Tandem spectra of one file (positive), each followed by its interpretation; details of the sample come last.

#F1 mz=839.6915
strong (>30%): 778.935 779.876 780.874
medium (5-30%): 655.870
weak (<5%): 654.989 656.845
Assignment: The ion is C47H95N2NaO6P+. The selected precursor is its M+2 isotope peak. Retention time: 24.5 min.

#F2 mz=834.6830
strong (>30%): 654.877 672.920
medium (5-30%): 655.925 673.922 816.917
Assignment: The ion is C48H93NNaO8+. This ion alone may not settle the call. Retention time: 24.6 min.

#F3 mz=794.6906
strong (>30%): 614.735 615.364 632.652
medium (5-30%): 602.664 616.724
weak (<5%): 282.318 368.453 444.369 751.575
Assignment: The ion is C48H92NO7+. A better scan would help confirm this. Some main peaks are unassigned, so the spectrum may be mixed. Retention time: 24.6 min.

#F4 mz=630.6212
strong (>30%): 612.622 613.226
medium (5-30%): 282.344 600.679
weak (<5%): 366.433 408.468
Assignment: The ion is C42H80NO2+. A better scan would help confirm this. Some main peaks are unassigned, so the spectrum may be mixed. Retention time: 24.6 min.

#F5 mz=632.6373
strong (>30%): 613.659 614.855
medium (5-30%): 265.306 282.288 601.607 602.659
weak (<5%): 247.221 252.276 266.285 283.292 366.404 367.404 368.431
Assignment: Best ion formula, uncertain: C42H82NO2+. Some main peaks are unassigned, so the spectrum may be mixed. Retention time: 24.6 min.

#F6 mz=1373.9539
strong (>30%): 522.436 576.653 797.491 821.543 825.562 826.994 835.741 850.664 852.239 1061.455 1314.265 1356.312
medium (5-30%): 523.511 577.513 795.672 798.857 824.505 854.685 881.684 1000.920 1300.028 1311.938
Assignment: Best ion formula, uncertain: C75H139O17P2+. This ion alone may not settle the call. Some main peaks are unassigned, so the spectrum may be mixed. Retention time: 24.6 min.

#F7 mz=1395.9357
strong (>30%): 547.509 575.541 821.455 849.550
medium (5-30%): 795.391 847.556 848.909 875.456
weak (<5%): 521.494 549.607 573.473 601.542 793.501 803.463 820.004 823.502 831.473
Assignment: Best ion formula, uncertain: C75H138NaO17P2+. A better scan would help confirm this. Some main peaks are unassigned, so the spectrum may be mixed. Retention time: 24.7 min.

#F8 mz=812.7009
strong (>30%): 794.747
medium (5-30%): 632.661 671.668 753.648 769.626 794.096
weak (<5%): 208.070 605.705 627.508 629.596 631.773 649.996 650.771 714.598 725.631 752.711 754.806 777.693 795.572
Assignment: Best ion formula, uncertain: C48H94NO8+. Some main peaks are unassigned, so the spectrum may be mixed. Retention time: 24.7 min.

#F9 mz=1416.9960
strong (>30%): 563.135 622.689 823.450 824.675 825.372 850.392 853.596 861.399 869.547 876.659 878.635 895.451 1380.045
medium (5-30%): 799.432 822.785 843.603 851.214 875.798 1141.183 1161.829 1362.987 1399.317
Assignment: Best ion formula, uncertain: C77H144NO17P2+. Some main peaks are unassigned, so the spectrum may be mixed. Retention time: 24.7 min.

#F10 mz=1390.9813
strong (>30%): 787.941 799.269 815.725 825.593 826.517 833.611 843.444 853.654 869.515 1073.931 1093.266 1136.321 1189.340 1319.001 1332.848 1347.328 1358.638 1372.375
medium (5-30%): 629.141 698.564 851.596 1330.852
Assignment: A weak lead: CL 66:4, C75H138O17P2, [M+NH4]+. Retention time: 24.7 min.

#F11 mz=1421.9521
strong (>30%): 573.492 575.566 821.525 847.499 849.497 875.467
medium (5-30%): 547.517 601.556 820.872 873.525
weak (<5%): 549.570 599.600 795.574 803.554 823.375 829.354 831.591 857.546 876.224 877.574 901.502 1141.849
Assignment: Best ion formula, uncertain: C77H140NaO17P2+. This ion alone may not settle the call. Some main peaks are unassigned, so the spectrum may be mixed. Retention time: 24.8 min.

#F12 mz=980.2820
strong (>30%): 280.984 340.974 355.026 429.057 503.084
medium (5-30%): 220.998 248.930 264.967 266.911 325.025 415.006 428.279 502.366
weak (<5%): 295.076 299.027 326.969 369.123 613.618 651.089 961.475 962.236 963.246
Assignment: Reads as siloxane background ion. A better scan would help confirm this. (p = 0.93). Retention time: 24.8 min.

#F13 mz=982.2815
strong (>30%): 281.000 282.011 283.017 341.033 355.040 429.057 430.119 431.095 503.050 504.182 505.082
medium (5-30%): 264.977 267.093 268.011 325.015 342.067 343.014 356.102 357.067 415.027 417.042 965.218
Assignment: Reads as siloxane background ion. A better scan would help confirm this. (p = 0.93). Retention time: 24.8 min.

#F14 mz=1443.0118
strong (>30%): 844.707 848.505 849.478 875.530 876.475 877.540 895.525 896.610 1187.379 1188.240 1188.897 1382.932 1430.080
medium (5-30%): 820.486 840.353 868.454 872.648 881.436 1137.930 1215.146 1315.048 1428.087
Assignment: Best ion formula, uncertain: C79H146NO17P2+. Some main peaks are unassigned, so the spectrum may be mixed. Retention time: 24.8 min.

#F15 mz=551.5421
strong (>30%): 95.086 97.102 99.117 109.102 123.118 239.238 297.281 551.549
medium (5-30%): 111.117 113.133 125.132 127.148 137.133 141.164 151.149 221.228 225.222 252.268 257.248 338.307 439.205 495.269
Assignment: Best ion formula, uncertain: C36H71O3+. This ion alone may not settle the call. (p = 0.83). Retention time: 24.8 min.
Peak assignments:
  95.086 = C7H11+
  97.102 = C7H13+
  99.117 = C7H15+
  109.102 = C8H13+
  111.117 = C8H15+
  113.133 = C8H17+
  123.118 = C9H15+
  125.132 = C9H17+
  127.148 = C9H19+
  137.133 = C10H17+
  141.164 = C10H21+
  151.149 = C11H19+
  221.228 = C16H29+
  225.222 = C15H29O+
  239.238 = C16H31O+
  257.248 = C16H33O2+
  297.281 = C19H37O2+
  551.549 = precursor

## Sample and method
Species: Homo sapiens
Acquired on: LTQ Orbitrap Velos
Run details: treatment: viral protein NSP5 C145A mutant plasmid; strain: HEK293T; material: cells; time: 48 h
Study: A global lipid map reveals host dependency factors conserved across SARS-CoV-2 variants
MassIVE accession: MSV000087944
